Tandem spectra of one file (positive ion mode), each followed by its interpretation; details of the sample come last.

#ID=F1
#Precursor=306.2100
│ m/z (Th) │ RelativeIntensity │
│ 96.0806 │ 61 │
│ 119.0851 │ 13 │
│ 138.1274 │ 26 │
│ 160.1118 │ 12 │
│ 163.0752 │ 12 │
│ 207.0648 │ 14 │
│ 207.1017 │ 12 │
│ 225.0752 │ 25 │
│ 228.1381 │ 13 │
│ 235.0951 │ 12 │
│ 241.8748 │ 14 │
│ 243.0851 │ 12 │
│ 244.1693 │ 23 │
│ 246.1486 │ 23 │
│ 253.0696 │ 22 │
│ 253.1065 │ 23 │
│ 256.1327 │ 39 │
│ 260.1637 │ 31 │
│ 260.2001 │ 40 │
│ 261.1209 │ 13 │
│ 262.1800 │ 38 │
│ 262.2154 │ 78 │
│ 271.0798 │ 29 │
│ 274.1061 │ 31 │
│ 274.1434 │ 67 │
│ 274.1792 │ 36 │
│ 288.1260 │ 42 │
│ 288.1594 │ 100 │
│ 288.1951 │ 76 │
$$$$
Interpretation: Low-mass fragments fit 96.0806 C6H10N+. Retention 0.7 min.

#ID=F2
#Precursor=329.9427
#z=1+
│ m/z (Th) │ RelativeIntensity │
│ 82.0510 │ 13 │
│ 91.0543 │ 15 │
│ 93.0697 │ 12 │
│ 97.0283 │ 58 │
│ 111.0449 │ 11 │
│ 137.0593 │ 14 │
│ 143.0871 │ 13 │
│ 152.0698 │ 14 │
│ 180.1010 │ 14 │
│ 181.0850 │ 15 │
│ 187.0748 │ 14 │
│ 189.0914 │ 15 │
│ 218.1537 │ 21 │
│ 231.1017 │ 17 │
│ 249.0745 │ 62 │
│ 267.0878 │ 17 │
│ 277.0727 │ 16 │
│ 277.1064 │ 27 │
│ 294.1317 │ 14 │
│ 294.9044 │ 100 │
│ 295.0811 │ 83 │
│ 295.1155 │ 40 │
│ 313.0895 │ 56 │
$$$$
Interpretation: Precursor loses H2O + NH3 to 294.9044. Low-mass fragments fit 97.0283 C5H5O2+, 93.0697 C7H9+, 91.0543 C7H7+. Retention 0.8 min.

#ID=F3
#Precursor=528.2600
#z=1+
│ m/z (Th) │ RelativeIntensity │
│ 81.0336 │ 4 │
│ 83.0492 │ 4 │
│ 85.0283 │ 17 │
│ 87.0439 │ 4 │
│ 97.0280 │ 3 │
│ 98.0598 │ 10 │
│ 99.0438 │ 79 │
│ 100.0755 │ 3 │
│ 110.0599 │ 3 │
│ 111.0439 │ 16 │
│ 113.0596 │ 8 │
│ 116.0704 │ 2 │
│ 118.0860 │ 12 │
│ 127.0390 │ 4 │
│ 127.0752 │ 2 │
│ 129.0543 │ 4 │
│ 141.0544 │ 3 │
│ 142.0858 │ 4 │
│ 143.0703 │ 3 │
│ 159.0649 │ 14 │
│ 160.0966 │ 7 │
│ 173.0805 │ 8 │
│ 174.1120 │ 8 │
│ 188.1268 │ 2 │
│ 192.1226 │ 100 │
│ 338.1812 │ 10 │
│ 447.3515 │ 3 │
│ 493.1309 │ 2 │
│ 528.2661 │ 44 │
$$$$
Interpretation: Low-mass fragments fit 160.0966 C7H14NO3+, 118.0860 C5H12NO2+, 113.0596 C6H9O2+, 111.0439 C6H7O2+, 99.0438 C5H7O2+, 98.0598 C5H8NO+, 85.0283 C4H5O2+. Formula candidates: C29H38NO8+ (score 0.36, explains 100%). Retention 1.0 min.

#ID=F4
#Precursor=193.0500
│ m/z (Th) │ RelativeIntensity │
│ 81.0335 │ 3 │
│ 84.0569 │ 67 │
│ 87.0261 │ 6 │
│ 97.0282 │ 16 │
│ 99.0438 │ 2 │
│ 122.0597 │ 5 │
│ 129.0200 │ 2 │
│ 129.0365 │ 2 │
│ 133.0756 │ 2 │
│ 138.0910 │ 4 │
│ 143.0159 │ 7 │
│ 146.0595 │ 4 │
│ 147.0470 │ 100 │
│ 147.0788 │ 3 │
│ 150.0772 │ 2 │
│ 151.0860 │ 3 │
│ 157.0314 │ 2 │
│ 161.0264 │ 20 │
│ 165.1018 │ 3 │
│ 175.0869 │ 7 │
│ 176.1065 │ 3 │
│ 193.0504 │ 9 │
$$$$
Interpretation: Low-mass fragments fit 97.0282 C5H5O2+. Retention 1.0 min.

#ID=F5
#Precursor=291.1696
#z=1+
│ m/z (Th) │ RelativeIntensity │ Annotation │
│ 95.0488 │ 2 │  │
│ 99.0438 │ 2 │  │
│ 119.0851 │ 2 │  │
│ 135.0800 │ 2 │  │
│ 157.1011 │ 2 │  │
│ 202.1227 │ 4 │ C13H16NO+ │
│ 209.1347 │ 2 │  │
│ 229.1330 │ 2 │  │
│ 245.1299 │ 4 │  │
│ 246.1121 │ 2 │  │
│ 247.1429 │ 3 │  │
│ 255.1480 │ 5 │ C16H19N2O+ │
│ 273.0875 │ 6 │  │
│ 273.1231 │ 15 │  │
│ 273.1587 │ 93 │ C16H21N2O2+ │
│ 274.1038 │ 3 │  │
│ 274.1421 │ 2 │  │
│ 291.1703 │ 100 │ C16H23N2O3+ (precursor) │
$$$$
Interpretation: [M+H]+ of C16H22N2O3; a weak lead is Procaterol, CCC(NC(C)C)C(O)c1ccc(O)c2nc(O)ccc12 or something close to it. Retention 2.0 min.
Chance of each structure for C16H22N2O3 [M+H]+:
  0.38 Procaterol, CCC(NC(C)C)C(O)c1ccc(O)c2nc(O)ccc12
  0.03 CC1CC23NC4CCN2C(=O)CCC32C(CC(=O)C42)C1O (in silico)
  0.59 other

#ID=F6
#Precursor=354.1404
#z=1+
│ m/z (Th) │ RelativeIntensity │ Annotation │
│ 83.0490 │ 2 │  │
│ 126.0661 │ 8 │ C5H8N3O+ │
│ 140.1066 │ 3 │  │
│ 151.0613 │ 24 │ C6H7N4O+ │
│ 168.0878 │ 3 │  │
│ 184.1073 │ 3 │  │
│ 191.0921 │ 4 │  │
│ 194.0669 │ 43 │ C7H8N5O2+ │
│ 209.1039 │ 3 │  │
│ 234.0976 │ 8 │  │
│ 236.1641 │ 2 │  │
│ 244.1292 │ 4 │  │
│ 252.1086 │ 18 │ C10H14N5O3+ │
│ 269.1241 │ 4 │ C11H17N4O4+ │
│ 270.1191 │ 42 │ C10H16N5O4+ │
│ 273.1116 │ 5 │  │
│ 290.1015 │ 3 │  │
│ 290.1347 │ 2 │  │
│ 291.1250 │ 2 │  │
│ 294.1183 │ 4 │ C12H16N5O4+ │
│ 301.1063 │ 5 │  │
│ 301.1421 │ 2 │  │
│ 308.1124 │ 2 │  │
│ 312.1292 │ 100 │ C12H18N5O5+ │
│ 318.0971 │ 3 │  │
│ 318.1342 │ 5 │  │
│ 319.1184 │ 8 │  │
│ 319.1544 │ 3 │  │
│ 336.1074 │ 6 │  │
│ 336.1446 │ 8 │  │
│ 336.1806 │ 3 │  │
│ 337.1320 │ 9 │  │
│ 354.1415 │ 43 │ C14H20N5O6+ (precursor) │
$$$$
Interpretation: Best ion formula, uncertain: C14H20N5O6+. Retention 3.2 min.

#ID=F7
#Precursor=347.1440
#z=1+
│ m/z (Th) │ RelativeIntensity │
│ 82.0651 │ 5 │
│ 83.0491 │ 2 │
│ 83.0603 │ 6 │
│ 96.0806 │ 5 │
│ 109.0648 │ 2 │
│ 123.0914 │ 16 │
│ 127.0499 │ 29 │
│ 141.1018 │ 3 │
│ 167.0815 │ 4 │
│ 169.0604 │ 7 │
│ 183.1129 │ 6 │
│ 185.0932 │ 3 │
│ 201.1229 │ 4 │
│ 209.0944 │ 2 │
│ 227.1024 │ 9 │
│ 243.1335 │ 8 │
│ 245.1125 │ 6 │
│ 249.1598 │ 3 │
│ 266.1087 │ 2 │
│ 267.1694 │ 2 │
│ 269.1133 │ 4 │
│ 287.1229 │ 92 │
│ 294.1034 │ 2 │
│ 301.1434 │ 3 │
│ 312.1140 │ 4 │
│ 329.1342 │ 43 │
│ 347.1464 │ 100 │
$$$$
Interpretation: Precursor loses H2O to 329.1342, C2H4O2 to 287.1229. Formula candidates: C14H23N2O8+ (score 0.89, explains 88%). The first would be C14H22N2O8 as [M+H]+. If C14H23N2O8+: main product ions: 329.1342 C14H21N2O7+, 287.1229 C12H19N2O6+, 245.1125 C10H17N2O5+, 243.1335 C11H19N2O4+, 227.1024 C10H15N2O4+, 201.1229 C9H17N2O3+, 183.1129 C9H15N2O2+, 169.0604 C7H9N2O3+, 167.0815 C8H11N2O2+, 127.0499 C5H7N2O2+, 123.0914 C7H11N2+, 96.0806 C6H10N+, 83.0603 C4H7N2+, 82.0651 C5H8N+. Retention 3.5 min.

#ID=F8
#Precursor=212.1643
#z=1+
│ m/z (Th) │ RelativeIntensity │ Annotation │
│ 84.0808 │ 100 │ C5H10N+ │
│ 94.0650 │ 24 │ C6H8N+ │
│ 107.0854 │ 2 │  │
│ 119.0602 │ 32 │  │
│ 138.0911 │ 2 │  │
│ 152.0698 │ 3 │  │
│ 152.1063 │ 2 │  │
│ 166.1222 │ 3 │  │
│ 166.1583 │ 2 │  │
│ 177.0912 │ 2 │  │
│ 180.1015 │ 3 │  │
│ 180.1378 │ 3 │  │
│ 194.0800 │ 6 │  │
│ 194.1169 │ 9 │  │
│ 194.1530 │ 4 │ C12H20NO+ │
│ 195.0902 │ 11 │  │
│ 195.1615 │ 5 │  │
│ 212.1640 │ 56 │ C12H22NO2+ (precursor) │
$$$$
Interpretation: Ion C12H22NO2+, likely [M+H]+ of C12H21NO2; structure open. Retention 3.7 min.

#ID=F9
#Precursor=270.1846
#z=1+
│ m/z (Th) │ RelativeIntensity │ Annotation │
│ 95.0853 │ 3 │  │
│ 109.1011 │ 5 │ C8H13+ │
│ 119.0853 │ 2 │  │
│ 133.1009 │ 3 │  │
│ 147.1163 │ 2 │  │
│ 173.1322 │ 2 │  │
│ 176.1431 │ 100 │ C12H18N+ │
│ 191.1426 │ 11 │ C13H19O+ │
│ 193.1221 │ 3 │  │
│ 207.1377 │ 4 │  │
│ 209.1532 │ 2 │  │
│ 227.0663 │ 2 │  │
│ 235.1325 │ 6 │  │
│ 235.1684 │ 4 │  │
│ 242.0884 │ 2 │  │
│ 253.1427 │ 5 │  │
│ 255.0602 │ 17 │  │
│ 270.1841 │ 7 │ C18H24NO+ (precursor) │
$$$$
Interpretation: Ion C18H24NO+, likely [M+H]+ of C18H23NO; structure open. Retention 7.8 min.

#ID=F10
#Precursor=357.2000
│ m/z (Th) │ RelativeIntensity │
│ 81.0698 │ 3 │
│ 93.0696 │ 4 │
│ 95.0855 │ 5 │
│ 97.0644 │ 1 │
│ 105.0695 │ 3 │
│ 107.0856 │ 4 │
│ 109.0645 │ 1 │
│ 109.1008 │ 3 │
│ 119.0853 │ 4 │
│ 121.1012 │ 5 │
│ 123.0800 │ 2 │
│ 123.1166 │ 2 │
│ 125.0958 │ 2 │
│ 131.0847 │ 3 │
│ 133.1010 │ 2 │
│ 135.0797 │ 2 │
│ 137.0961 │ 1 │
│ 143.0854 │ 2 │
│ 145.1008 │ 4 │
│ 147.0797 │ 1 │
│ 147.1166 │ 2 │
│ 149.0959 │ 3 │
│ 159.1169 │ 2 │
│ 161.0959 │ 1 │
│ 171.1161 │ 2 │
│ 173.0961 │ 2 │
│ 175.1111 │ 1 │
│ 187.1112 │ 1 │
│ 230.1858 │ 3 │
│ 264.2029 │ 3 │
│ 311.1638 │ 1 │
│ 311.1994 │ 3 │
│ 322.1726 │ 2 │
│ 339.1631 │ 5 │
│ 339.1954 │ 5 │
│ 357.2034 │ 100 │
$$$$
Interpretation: Low-mass fragments fit 171.1161 C13H15+, 159.1169 C12H15+, 149.0959 C10H13O+, 147.1166 C11H15+, 143.0854 C11H11+, 137.0961 C9H13O+, 131.0847 C10H11+, 125.0958 C8H13O+, 123.1166 C9H15+, 119.0853 C9H11+, 109.1008 C8H13+, 109.0645 C7H9O+, 107.0856 C8H11+, 105.0695 C8H9+, 95.0855 C7H11+, 93.0696 C7H9+, 81.0698 C6H9+. Retention 8.0 min.

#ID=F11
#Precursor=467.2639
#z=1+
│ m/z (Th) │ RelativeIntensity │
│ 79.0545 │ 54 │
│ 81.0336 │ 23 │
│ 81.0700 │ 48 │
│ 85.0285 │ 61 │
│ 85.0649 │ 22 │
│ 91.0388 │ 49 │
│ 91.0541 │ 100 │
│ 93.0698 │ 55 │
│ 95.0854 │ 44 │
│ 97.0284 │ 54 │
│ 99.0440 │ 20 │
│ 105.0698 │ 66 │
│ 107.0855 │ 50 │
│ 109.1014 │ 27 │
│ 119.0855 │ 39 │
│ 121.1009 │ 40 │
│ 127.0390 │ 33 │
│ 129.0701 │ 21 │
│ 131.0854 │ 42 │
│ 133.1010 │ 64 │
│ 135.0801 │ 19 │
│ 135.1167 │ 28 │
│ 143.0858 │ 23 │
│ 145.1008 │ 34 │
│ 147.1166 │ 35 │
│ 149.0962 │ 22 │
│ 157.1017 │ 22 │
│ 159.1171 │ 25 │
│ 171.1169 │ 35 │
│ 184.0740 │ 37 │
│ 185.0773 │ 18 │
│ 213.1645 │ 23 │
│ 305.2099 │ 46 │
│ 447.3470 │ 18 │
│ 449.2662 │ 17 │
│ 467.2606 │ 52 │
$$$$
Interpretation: Precursor loses C6H10O5 to 305.2099. Formula candidates: C25H39O8+ (score 0.85, explains 96%). If C25H39O8+: main product ions: 305.2099 C19H29O3+, 171.1169 C13H15+, 159.1171 C12H15+, 157.1017 C12H13+, 149.0962 C10H13O+, 147.1166 C11H15+, 143.0858 C11H11+, 135.1167 C10H15+, 135.0801 C9H11O+, 131.0854 C10H11+, 129.0701 C10H9+, 127.0390 C6H7O3+, 119.0855 C9H11+, 109.1014 C8H13+, 107.0855 C8H11+, 105.0698 C8H9+, 99.0440 C5H7O2+, 97.0284 C5H5O2+, 95.0854 C7H11+, 93.0698 C7H9+, 91.0541 C7H7+, 91.0388 C3H7O3+, 85.0649 C5H9O+, 85.0285 C4H5O2+, 81.0700 C6H9+, 81.0336 C5H5O+, 79.0545 C6H7+. Retention 9.1 min.

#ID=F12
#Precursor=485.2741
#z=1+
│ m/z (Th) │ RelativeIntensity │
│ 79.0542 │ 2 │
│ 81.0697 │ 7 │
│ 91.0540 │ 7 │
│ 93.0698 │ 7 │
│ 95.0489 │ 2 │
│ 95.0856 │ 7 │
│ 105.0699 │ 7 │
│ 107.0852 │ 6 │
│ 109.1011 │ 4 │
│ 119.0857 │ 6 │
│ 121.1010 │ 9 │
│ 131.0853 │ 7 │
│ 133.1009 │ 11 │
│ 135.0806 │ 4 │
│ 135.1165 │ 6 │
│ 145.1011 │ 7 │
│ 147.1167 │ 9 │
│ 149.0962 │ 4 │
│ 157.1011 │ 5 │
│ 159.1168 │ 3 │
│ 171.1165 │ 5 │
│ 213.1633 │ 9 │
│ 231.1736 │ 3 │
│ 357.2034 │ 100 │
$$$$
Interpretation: Ion formula C25H41O9+; adduct and structure open. Retention 9.2 min.

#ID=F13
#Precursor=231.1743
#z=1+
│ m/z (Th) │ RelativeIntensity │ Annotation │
│ 81.0699 │ 7 │ C6H9+ │
│ 91.0542 │ 7 │ C7H7+ │
│ 93.0698 │ 16 │ C7H9+ │
│ 95.0855 │ 13 │ C7H11+ │
│ 105.0697 │ 19 │ C8H9+ │
│ 107.0852 │ 13 │ C8H11+ │
│ 109.0645 │ 7 │ C7H9O+ │
│ 117.0695 │ 6 │ C9H9+ │
│ 119.0851 │ 26 │ C9H11+ │
│ 121.1011 │ 14 │  │
│ 129.0695 │ 6 │ C10H9+ │
│ 131.0853 │ 24 │ C10H11+ │
│ 133.1009 │ 24 │  │
│ 135.0805 │ 12 │ C9H11O+ │
│ 143.0852 │ 16 │ C11H11+ │
│ 145.1010 │ 30 │  │
│ 147.0805 │ 13 │ C10H11O+ │
│ 147.1167 │ 22 │ C11H15+ │
│ 148.9937 │ 5 │  │
│ 157.1012 │ 34 │ C12H13+ │
│ 159.1167 │ 17 │ C12H15+ │
│ 161.0963 │ 8 │ C11H13O+ │
│ 171.1164 │ 33 │ C13H15+ │
│ 173.0960 │ 22 │ C12H13O+ │
│ 173.1322 │ 18 │ C13H17+ │
│ 175.0752 │ 19 │  │
│ 175.1113 │ 12 │ C12H15O+ │
│ 185.1321 │ 39 │ C14H17+ │
│ 187.1487 │ 5 │ C14H19+ │
│ 189.0901 │ 6 │  │
│ 189.1275 │ 39 │ C13H17O+ │
│ 203.1431 │ 16 │ C14H19O+ │
│ 213.0921 │ 7 │  │
│ 213.1272 │ 100 │  │
│ 213.1630 │ 36 │ C16H21+ │
│ 231.1736 │ 87 │ C16H23O+ (precursor) │
$$$$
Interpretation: Ion formula C16H23O+; adduct and structure open. Retention 9.2 min.

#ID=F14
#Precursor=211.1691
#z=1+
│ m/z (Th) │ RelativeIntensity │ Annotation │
│ 79.0544 │ 10 │ C6H7+ │
│ 81.0699 │ 48 │ C6H9+ │
│ 83.0856 │ 27 │ C6H11+ │
│ 85.0647 │ 7 │ C5H9O+ │
│ 91.0541 │ 14 │ C7H7+ │
│ 93.0698 │ 25 │ C7H9+ │
│ 95.0854 │ 100 │ C7H11+ │
│ 97.0646 │ 16 │ C6H9O+ │
│ 97.1010 │ 25 │ C7H13+ │
│ 99.0440 │ 6 │ C5H7O2+ │
│ 99.0800 │ 5 │ C6H11O+ │
│ 105.0698 │ 14 │ C8H9+ │
│ 107.0853 │ 19 │ C8H11+ │
│ 109.0648 │ 6 │ C7H9O+ │
│ 109.1010 │ 58 │ C8H13+ │
│ 111.0802 │ 15 │ C7H11O+ │
│ 119.0853 │ 32 │  │
│ 121.1011 │ 8 │  │
│ 123.0801 │ 11 │ C8H11O+ │
│ 123.1166 │ 7 │ C9H15+ │
│ 125.0957 │ 7 │ C8H13O+ │
│ 133.1010 │ 40 │  │
│ 135.0804 │ 5 │  │
│ 135.1167 │ 15 │ C10H15+ │
│ 137.0963 │ 12 │ C9H13O+ │
│ 147.1165 │ 19 │ C11H15+ │
│ 149.1323 │ 13 │ C11H17+ │
│ 151.0755 │ 5 │  │
│ 151.1119 │ 12 │ C10H15O+ │
│ 151.1480 │ 14 │ C11H19+ │
│ 169.1007 │ 4 │  │
│ 175.1479 │ 77 │ C13H19+ │
│ 183.1167 │ 5 │  │
│ 193.1218 │ 6 │  │
│ 193.1585 │ 31 │ C13H21O+ │
│ 211.1689 │ 21 │ C13H23O2+ (precursor) │
$$$$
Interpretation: Probably FA 13:1;O, C13H24O3, as [M+H-H2O]+. Retention 9.3 min.

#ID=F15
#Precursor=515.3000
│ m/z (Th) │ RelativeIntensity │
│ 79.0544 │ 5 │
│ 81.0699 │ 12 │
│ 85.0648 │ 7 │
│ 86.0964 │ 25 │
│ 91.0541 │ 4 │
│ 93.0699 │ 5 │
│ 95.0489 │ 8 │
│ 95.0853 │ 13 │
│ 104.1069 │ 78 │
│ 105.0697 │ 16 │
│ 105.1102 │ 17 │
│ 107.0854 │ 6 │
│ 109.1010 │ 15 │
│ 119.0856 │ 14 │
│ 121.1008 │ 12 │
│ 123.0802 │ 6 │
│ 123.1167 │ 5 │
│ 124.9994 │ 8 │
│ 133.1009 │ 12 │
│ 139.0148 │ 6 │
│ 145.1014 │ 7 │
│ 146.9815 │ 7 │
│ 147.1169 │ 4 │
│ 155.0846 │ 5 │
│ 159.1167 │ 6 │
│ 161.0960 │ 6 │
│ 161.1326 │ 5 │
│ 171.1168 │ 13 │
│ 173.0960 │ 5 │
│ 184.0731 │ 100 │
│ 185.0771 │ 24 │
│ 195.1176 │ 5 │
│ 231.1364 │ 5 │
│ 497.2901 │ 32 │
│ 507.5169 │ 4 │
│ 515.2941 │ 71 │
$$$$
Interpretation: Precursor loses H2O to 497.2901. Low-mass fragments fit 171.1168 C13H15+, 159.1167 C12H15+, 123.1167 C9H15+, 123.0802 C8H11O+, 119.0856 C9H11+, 109.1010 C8H13+, 107.0854 C8H11+, 105.0697 C8H9+, 104.1069 C5H14NO+, 95.0853 C7H11+, 95.0489 C6H7O+, 86.0964 C5H12N+, 85.0648 C5H9O+, 81.0699 C6H9+, 79.0544 C6H7+. Retention 9.4 min.

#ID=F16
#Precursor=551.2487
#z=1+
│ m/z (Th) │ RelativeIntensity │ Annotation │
│ 81.0699 │ 10 │ C6H9+ │
│ 83.0491 │ 3 │  │
│ 83.0852 │ 3 │  │
│ 85.0646 │ 3 │  │
│ 91.0542 │ 3 │  │
│ 93.0695 │ 3 │  │
│ 95.0491 │ 3 │  │
│ 95.0854 │ 11 │ C7H11+ │
│ 97.0647 │ 3 │  │
│ 105.0698 │ 3 │  │
│ 107.0856 │ 6 │ C8H11+ │
│ 109.1012 │ 9 │ C8H13+ │
│ 111.0803 │ 3 │  │
│ 115.0370 │ 3 │  │
│ 119.0852 │ 3 │  │
│ 121.1008 │ 4 │  │
│ 123.0800 │ 3 │  │
│ 123.1169 │ 4 │  │
│ 133.1012 │ 3 │  │
│ 135.1166 │ 3 │  │
│ 137.0963 │ 3 │  │
│ 137.1320 │ 12 │ C10H17+ │
│ 138.1357 │ 4 │  │
│ 147.0804 │ 3 │  │
│ 149.0207 │ 7 │  │
│ 155.1427 │ 9 │ C10H19O+ │
│ 161.0963 │ 3 │  │
│ 161.1330 │ 4 │  │
│ 177.0908 │ 3 │  │
│ 230.9935 │ 9 │ C6H8NaO6S+ │
│ 249.0051 │ 4 │  │
│ 325.2342 │ 100 │ C17H34NaO4+ │
│ 341.0512 │ 9 │ C9H18NaO10S+ │
│ 418.3387 │ 10 │  │
│ 436.3483 │ 30 │  │
│ 551.2446 │ 15 │ C23H44NaO11S+ (precursor) │
$$$$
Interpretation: A weak lead: SQMG 14:0, C23H44O11S, [M+Na]+. Retention 9.5 min.
